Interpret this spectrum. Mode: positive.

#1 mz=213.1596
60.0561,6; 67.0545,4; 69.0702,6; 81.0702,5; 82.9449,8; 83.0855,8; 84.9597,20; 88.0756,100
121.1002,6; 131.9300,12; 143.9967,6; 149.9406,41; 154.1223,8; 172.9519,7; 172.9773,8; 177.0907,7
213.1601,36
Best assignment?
C11H21N2O2+; most likely C11H20N2O2 as [M+H]+. No structure assigned. Estimated probability 0.75. Retention time: 454 s.
Chance of each structure for C11H20N2O2 [M+H]+: N-cyclohexylmorpholine-4-carboxamide, O=C(NC1CCCCC1)N1CCOCC1: 0.10; something else: 0.90
Peak assignments: m/z 213.1601 precursor; m/z 154.1223 C9H16NO+ (loss of C2H5NO); m/z 88.0756 C4H10NO+; m/z 83.0855 C6H11+; m/z 81.0702 C6H9+; m/z 69.0702 C5H9+; m/z 67.0545 C5H7+

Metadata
Mass spectrometer: Q Exactive
Study design: Human stool samples were stored either dry or in buffer to optimise fecal metabolomics sample handling. Paired samples from the same specimens were compared between the two storage conditions, alongside blanks, washes and standard mixes.
Run type: blank
Method: C18 RP UHPLC positive, Q Exactive
Project: Neurogerm Core buffer-stored samples.
